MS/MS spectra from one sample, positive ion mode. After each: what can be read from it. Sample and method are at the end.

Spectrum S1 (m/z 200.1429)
97.0670 6
112.0271 8
115.9498 12
116.0593 5
119.0720 6
131.9730 8
136.9296 6
143.0849 7 C11H11+ loss of C3H7N
157.0904 9
158.0760 5
161.0946 7
169.2070 6
170.0970 100 C12H12N+ loss of C2H6
170.1629 7
171.0989 29
172.1081 7
184.1075 7
200.1432 79 precursor
ID: Best ion formula, uncertain: C14H18N+. Observed at 3.6 min.
Chance of each structure for C14H17N [M+H]+: 0.10 2,4-dimethyl-8-propylquinoline, CCCc1cccc2c(C)cc(C)nc12; 0.10 3-ethyl-2-propylquinoline, CCCc1nc2ccccc2cc1CC; 0.09 2,3-dimethyl-8-propylquinoline, CCCc1cccc2cc(C)c(C)nc12; 0.71 something else

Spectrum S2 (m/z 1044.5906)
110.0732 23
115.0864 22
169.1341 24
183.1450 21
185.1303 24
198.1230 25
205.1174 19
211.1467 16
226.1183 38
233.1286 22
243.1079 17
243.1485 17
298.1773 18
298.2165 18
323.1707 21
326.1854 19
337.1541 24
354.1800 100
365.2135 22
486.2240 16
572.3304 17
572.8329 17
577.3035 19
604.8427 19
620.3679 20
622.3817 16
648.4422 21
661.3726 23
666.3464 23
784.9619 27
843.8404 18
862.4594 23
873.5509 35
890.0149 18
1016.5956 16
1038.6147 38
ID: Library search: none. Formula: undetermined. Losses from the precursor: CO to 1016.5956. Low-mass fragments fit 169.1341 C9H17N2O+, 115.0864 C5H11N2O+. Observed at 4.7 min.

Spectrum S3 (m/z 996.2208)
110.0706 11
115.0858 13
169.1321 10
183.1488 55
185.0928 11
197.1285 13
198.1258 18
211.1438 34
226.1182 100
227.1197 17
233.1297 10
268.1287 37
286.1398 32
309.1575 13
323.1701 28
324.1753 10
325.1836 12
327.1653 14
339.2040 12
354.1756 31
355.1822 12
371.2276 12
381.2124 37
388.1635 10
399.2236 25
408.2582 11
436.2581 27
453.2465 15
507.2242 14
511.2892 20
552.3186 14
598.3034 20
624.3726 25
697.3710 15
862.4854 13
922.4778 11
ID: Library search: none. Formula: undetermined. Low-mass fragments fit 115.0858 C5H11N2O+, 110.0706 C5H8N3+. Observed at 5.2 min.

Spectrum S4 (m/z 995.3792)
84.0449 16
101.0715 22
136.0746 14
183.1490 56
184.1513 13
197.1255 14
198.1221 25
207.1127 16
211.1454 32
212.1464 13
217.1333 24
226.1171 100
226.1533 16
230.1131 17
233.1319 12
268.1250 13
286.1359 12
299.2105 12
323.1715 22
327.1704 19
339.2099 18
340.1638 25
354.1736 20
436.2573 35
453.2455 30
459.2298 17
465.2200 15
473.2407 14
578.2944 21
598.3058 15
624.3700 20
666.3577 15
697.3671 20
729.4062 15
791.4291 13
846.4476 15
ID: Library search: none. Formula: undetermined. Low-mass fragments fit 101.0715 C4H9N2O+, 84.0449 C4H6NO+. Often a marker: 84.0449 (glutamate or glutamine fragment); isomers are possible. Observed at 5.3 min.

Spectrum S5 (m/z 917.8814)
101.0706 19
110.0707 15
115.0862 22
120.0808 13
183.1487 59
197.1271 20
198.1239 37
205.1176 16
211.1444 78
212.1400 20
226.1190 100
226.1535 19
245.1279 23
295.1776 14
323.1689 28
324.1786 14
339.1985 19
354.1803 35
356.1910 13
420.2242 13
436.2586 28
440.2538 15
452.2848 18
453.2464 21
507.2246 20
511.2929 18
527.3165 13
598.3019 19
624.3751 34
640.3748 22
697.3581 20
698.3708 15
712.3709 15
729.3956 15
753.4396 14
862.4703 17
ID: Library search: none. Formula: undetermined. Low-mass fragments fit 120.0808 C8H10N+, 115.0862 C5H11N2O+, 110.0707 C5H8N3+, 101.0706 C4H9N2O+. Often a marker: 110.0707 (histidine immonium); isomers are possible. Observed at 5.0 min.

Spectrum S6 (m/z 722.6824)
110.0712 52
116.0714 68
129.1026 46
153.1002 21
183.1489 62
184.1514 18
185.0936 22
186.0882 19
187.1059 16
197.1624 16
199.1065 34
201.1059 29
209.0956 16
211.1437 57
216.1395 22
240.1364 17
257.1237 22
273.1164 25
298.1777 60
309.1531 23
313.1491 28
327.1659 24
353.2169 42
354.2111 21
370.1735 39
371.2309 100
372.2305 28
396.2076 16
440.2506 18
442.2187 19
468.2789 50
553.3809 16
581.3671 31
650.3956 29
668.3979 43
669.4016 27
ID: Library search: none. Formula: undetermined. Low-mass fragments fit 129.1026 C6H13N2O+, 116.0714 C5H10NO2+, 110.0712 C5H8N3+. Often a marker: 110.0712 (histidine immonium); isomers are possible. Observed at 3.4 min.

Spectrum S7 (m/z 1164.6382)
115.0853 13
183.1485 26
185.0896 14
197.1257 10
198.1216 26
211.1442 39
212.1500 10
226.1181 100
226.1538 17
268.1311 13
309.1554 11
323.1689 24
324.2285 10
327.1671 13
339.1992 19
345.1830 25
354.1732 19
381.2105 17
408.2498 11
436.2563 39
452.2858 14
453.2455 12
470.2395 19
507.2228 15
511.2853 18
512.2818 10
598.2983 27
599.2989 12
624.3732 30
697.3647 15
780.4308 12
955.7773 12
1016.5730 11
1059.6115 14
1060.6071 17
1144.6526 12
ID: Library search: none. Formula: undetermined. Observed at 5.1 min.

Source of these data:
Organism or sample type: Homo sapiens
Mass spectrometer: maXis
Study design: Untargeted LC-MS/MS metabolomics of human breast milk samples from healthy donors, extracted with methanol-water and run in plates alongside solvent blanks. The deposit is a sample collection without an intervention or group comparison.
Extract: methanol-water (4:1)
Material: breast milk
Clinical group: healthy
Method: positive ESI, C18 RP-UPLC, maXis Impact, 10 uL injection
